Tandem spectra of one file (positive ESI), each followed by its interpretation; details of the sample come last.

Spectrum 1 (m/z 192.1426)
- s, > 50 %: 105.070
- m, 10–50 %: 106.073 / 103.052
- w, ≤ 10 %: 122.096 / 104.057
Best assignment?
Tentative formulas, best first: C9H22NOS+ (score 0.32, explains 63%). Retention 13.6 min.

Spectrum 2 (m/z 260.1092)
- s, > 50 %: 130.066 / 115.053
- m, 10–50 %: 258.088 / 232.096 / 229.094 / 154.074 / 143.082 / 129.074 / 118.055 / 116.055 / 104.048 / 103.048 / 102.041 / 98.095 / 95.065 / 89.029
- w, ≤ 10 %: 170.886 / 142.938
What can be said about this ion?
Small ions: 103.048 C3H7N2O2+, 98.095 C6H12N+. Retention 13.8 min.

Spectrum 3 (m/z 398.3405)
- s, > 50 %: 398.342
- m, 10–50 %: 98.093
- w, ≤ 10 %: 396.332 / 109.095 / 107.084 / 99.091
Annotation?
Ion formula probably C27H44NO+. A better scan would help confirm this. Retention 13.9 min.

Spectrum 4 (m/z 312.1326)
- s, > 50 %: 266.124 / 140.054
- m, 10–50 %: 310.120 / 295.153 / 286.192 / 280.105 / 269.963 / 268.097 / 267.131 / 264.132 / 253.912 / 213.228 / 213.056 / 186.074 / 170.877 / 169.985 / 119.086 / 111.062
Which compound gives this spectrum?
Mass differences fit CH4O to 280.105, CH2O2 to 266.124. Tentative formulas, best first: C15H20F2N3S+ (score 0.47, explains 57%). Retention 14.0 min.

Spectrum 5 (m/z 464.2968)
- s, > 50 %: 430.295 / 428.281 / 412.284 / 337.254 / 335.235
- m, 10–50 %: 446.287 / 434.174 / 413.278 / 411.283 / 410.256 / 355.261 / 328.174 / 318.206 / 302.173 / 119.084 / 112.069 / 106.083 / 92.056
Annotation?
Mass differences fit H2O to 446.287. Retention 14.2 min.

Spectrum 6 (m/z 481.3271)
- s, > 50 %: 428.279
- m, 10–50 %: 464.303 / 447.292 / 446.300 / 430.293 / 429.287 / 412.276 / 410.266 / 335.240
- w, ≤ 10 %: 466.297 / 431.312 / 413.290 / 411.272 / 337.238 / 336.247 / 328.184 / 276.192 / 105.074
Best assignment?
Tentative formulas, best first: C26H45N2O6+ (score 0.82, explains 90%). If right, neutral C26H41NO6, [M+NH4]+. If C26H45N2O6+: assigned ions: 464.303 C26H42NO6+, 431.312 C22H43N2O6+, 428.279 C26H38NO4+, 413.290 C23H41O6+, 410.266 C26H36NO3+, 337.238 C20H33O4+, 335.240 C17H35O6+. Retention 14.2 min.

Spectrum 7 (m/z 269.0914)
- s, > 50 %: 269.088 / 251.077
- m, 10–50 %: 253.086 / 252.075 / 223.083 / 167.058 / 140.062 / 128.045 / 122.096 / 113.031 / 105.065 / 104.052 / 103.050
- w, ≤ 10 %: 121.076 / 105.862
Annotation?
Ion formula C15H13N2O3+; adduct and structure open. A better scan would help confirm this. Retention 14.2 min.

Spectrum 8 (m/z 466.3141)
- s, > 50 %: 430.301 / 412.287 [C26H38NO3+ loss of 3 H2O]
- m, 10–50 %: 448.314 / 446.320 / 429.269 / 428.263 / 413.274 / 410.262 / 356.270 / 338.244 / 337.249 [C24H33O+] / 335.240 [C17H35O6+] / 319.240 [C24H31+] / 276.087 / 126.048 / 120.082 [C8H10N+] / 106.050 [C3H8NO3+]
- w, ≤ 10 %: 304.187 [C18H26NO3+]
Annotation?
Ion formula probably C26H44NO6+. Class: Steroids and steroid derivatives. Confidence 0.83. Retention 14.2 min.
Ranked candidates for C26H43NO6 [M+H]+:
- 0.04 CC(CCC(=O)NCC(=O)O)C1CCC2C3(O)CCC4CC(O)CCC4(C)C3CC(O)C12C
- 0.03 glycocholic acid, CC(CCC(=O)NCC(=O)O)C1CCC2C3C(O)CC4CC(O)CCC4(C)C3CC(O)C12C
- 0.03 glycohyocholic acid, CC(CCC(=O)NCC(=O)O)C1CCC2C3C(O)C(O)C4CC(O)CCC4(C)C3CCC12C
- 0.90 not listed

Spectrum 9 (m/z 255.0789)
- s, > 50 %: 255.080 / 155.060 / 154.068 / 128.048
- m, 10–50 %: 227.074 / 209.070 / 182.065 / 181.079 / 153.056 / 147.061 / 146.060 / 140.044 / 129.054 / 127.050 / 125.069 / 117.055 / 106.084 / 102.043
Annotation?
Mass differences fit CH2O2 to 209.070, C2H2O3 to 181.079. Tentative formulas, best first: C11H15N2O3S+ (score 0.72, explains 87%). If right, neutral C11H14N2O3S, [M+H]+. If C11H15N2O3S+: peaks explained: 182.065 C9H12NOS+, 181.079 C9H13N2S+, 155.060 C10H7N2+, 154.068 C8H12NS+, 146.060 C9H8NO+, 128.048 C9H6N+, 127.050 C5H7N2O2+, 125.069 C6H9N2O+, 117.055 C5H9O3+. Retention 14.3 min.

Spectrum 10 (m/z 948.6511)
- s, > 50 %: 933.629 / 932.630 / 467.320 / 413.286 / 412.286
- m, 10–50 %: 934.645 / 484.344 / 483.335 / 468.331 / 466.316 / 449.316 / 432.302 / 431.296 / 430.295 [C26H40NO4+] / 414.286 / 338.259 [C22H32N3+] / 337.247
- w, ≤ 10 %: 486.340
Identity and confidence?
[2M+NH4]+ of C26H43NO6; best candidate, uncertain: glycocholic acid, CC(CCC(=O)NCC(=O)O)C1CCC2C3C(O)CC4CC(O)CCC4(C)C3CC(O)C12C. Class: Steroids and steroid derivatives. This ion alone may not settle the call. Confidence 0.54. Retention 14.3 min.

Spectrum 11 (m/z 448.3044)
- s, > 50 %: 412.286 [C26H38NO3+ loss of 2 H2O] / 337.246
- m, 10–50 %: 413.294 / 320.238 [C23H30N+] / 105.072
- w, ≤ 10 %: 444.946 / 430.283 / 394.351 / 354.273 / 338.259 / 333.242 [C21H33O3+] / 313.371 / 292.182 / 277.200 [C14H29O5+] / 158.073 / 143.082 / 133.095 / 120.072
What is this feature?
Ion formula probably C26H42NO5+. Class: Steroids and steroid derivatives. Confidence 0.83. Retention 14.4 min.

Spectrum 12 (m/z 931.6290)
- s, > 50 %: 467.315
- m, 10–50 %: 468.314 / 466.322 / 448.299 / 430.294 [C26H40NO4+] / 414.290 / 413.290 / 412.284 / 339.266 / 338.244 [C23H32NO+] / 337.251 [C24H33O+]
- w, ≤ 10 %: 449.304 / 431.303 / 415.294 / 355.248 [C20H35O5+] / 333.400 / 319.168 [C22H23O2+] / 292.180
What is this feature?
Ion formula probably C52H87N2O12+. Confidence 0.88. Retention 14.4 min.

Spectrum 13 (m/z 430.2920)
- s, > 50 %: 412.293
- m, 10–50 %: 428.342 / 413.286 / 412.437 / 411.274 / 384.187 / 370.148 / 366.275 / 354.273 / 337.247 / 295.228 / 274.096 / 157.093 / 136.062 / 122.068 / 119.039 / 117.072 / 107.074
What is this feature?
Ion formula probably C26H40NO4+. This ion alone may not settle the call. Some main peaks are unassigned, so the spectrum may be mixed. Retention 14.4 min.

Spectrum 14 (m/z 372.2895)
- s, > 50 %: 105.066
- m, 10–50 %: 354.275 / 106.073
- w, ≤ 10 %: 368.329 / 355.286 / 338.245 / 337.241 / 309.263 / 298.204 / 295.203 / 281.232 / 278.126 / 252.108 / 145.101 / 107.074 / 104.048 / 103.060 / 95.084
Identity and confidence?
Ion formula probably C24H38NO2+. Some main peaks are unassigned, so the spectrum may be mixed. Retention 14.5 min.

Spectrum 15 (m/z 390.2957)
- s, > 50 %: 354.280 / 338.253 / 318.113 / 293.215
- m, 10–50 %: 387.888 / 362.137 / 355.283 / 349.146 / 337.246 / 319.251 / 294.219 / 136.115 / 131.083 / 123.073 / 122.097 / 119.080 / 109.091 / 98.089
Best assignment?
Ion formula C24H40NO3+; adduct and structure open. A better scan would help confirm this. Some main peaks are unassigned, so the spectrum may be mixed. Retention 14.5 min.

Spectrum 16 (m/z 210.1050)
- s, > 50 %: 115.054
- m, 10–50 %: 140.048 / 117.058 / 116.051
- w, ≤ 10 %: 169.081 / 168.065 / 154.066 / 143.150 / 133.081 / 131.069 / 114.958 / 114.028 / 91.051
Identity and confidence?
Tentative formulas, best first: C13H12N3+ (score 0.13, explains 46%). Retention 14.6 min.

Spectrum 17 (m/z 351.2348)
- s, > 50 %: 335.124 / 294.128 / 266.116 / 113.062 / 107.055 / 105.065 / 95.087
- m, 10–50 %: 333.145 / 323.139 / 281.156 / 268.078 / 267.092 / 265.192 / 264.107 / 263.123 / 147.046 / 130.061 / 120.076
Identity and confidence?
Small ions: 95.087 C7H11+. Retention 14.6 min.

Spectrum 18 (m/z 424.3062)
- s, > 50 %: 371.257 [C24H35O3+ loss of 2 H2O + NH3] / 353.251
- m, 10–50 %: 422.354 / 422.246 / 389.266 [C24H37O4+ loss of H2O + NH3] / 381.132 / 372.277 [C20H38NO5+ loss of C4H4] / 354.259 [C20H36NO4+ loss of C4H6O] / 337.252 / 336.098 / 322.265 / 127.066 / 117.068 [C9H9+] / 101.062 / 95.066
- w, ≤ 10 %: 392.258 / 335.228 / 333.091
Annotation?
Ion formula probably C24H42NO5+. Class: Steroids and steroid derivatives. Confidence 0.86. Retention 14.7 min.

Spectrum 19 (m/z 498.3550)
- s, > 50 %: 498.357 [C31H48NO4+ (precursor)]
- m, 10–50 %: 381.332 / 380.330 [C27H42N+] / 98.094
- w, ≤ 10 %: 398.341 / 382.326 [C23H44NO3+] / 364.303 / 109.100
Which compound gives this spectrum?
Ion formula probably C31H48NO4+. Class: Steroids and steroid derivatives. Confidence 0.68. Retention 14.7 min.

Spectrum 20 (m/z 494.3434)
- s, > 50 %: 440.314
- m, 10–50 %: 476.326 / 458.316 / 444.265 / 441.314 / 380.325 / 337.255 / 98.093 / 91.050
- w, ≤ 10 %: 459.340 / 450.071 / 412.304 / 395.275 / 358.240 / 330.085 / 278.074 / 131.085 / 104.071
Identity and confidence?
Mass differences fit 2 H2O to 458.316. Small ions: 104.071 C4H10NO2+. Retention 14.7 min.

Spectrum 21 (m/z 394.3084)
- s, > 50 %: 394.308 [C27H40NO+ (precursor)]
- m, 10–50 %: 98.094 [C6H12N+]
- w, ≤ 10 %: 392.297 / 379.295 / 378.296 / 377.128 / 376.256 / 351.288 / 350.280 [C25H36N+ loss of C2H4O] / 267.178 / 107.087
What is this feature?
Ion C27H40NO+, likely [M+H]+ of C27H39NO; structure open. A better scan would help confirm this. Confidence 0.72. Retention 14.9 min.

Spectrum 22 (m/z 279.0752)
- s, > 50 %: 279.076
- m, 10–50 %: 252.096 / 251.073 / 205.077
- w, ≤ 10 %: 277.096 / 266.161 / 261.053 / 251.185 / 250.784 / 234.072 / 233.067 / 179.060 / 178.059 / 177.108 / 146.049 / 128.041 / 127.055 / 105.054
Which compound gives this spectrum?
Ion formula probably C16H11N2O3+. A better scan would help confirm this. Retention 14.9 min.

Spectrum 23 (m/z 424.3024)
- s, > 50 %: 353.247 [C24H33O2+ loss of H9NO3]
- m, 10–50 %: 389.268 [C24H37O4+ loss of H2O + NH3] / 371.253 [C24H35O3+ loss of 2 H2O + NH3] / 354.247 / 335.236 [C24H31O+ loss of H11NO4] / 271.166
- w, ≤ 10 %: 390.272 / 372.259 / 355.274 / 337.242 / 336.243 / 318.222 / 317.224 / 311.210 / 297.182 / 279.183 / 109.101
Annotation?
Ion C24H42NO5+, likely [M+NH4]+ of C24H38O5; structure open. Class: Steroids and steroid derivatives. Confidence 0.94. Retention 15.0 min.
Ranked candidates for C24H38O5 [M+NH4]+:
- 0.30 7-Ketodeoxycholic acid, CC(CCC(=O)O)C1CCC2C3C(=O)CC4CC(O)CCC4(C)C3CC(O)C12C
- 0.04 CC(CCC(=O)O)C1CCC2C3C(O)CC4CC(O)CCC4(C)C3C(=O)CC12C
- 0.66 not listed

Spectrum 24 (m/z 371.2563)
- s, > 50 %: 105.069 [C8H9+]
- m, 10–50 %: 353.250 [C24H33O2+ loss of H2O] / 106.074
- w, ≤ 10 %: 336.245 / 335.239 [C24H31O+ loss of 2 H2O] / 318.231 / 275.150 / 122.090 / 103.051
What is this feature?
Ion formula C24H35O3+; adduct and structure open. A better scan would help confirm this. Confidence 0.95. Retention 15.1 min.

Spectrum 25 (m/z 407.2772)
- s, > 50 %: 353.246 [C24H33O2+ loss of 3 H2O]
- m, 10–50 %: 389.265 [C24H37O4+ loss of H2O] / 371.254 [C24H35O3+ loss of 2 H2O] / 354.251 / 335.241 / 307.239 [C23H31+] / 145.099 [C11H13+] / 107.081
- w, ≤ 10 %: 372.252 / 350.105 / 311.201 [C21H27O2+ loss of C3H12O3] / 308.240 / 293.224 [C22H29+] / 157.103 / 155.084 [C12H11+] / 144.088 / 109.102 [C8H13+] / 105.076
What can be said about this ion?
[M+H]+ of C24H38O5; best candidate, uncertain: 3-alpha-7-beta-12-keto, CC(CCC(=O)O)C1CCC2C3C(O)CC4CC(O)CCC4(C)C3CC(=O)C12C. Class: Steroids and steroid derivatives. Confidence 0.58. Retention 15.2 min.
Ranked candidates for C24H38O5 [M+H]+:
- 0.58 3-alpha-7-beta-12-keto, CC(CCC(=O)O)C1CCC2C3C(O)CC4CC(O)CCC4(C)C3CC(=O)C12C
- 0.04 3alpha,12beta-Dihydroxy-11-oxo-5beta-cholan-24-oic Acid, CC(CCC(=O)O)C1CCC2C3CCC4CC(O)CCC4(C)C3C(=O)C(O)C12C
- 0.03 3alpha,9alpha-Dihydroxy-11-oxo-5beta-cholan-24-oic Acid, CC(CCC(=O)O)C1CCC2C3CCC4CC(O)CCC4(C)C3(O)C(=O)CC12C
- 0.03 CC(CCC(=O)O)C1CCC2C3C(O)C(=O)C4CC(O)CCC4(C)C3CCC12C
- 0.32 not listed

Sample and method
Species: Bacteria (unidentified marine isolate)
Instrument: micrOTOF-Q II
Insecticidal activity class: C
Extract: ethyl acetate
Method: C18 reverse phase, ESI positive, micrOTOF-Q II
Medium: A1 liquid medium
Material: bacterial culture extract
Study: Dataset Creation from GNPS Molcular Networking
Tags: Marine, Bacteria
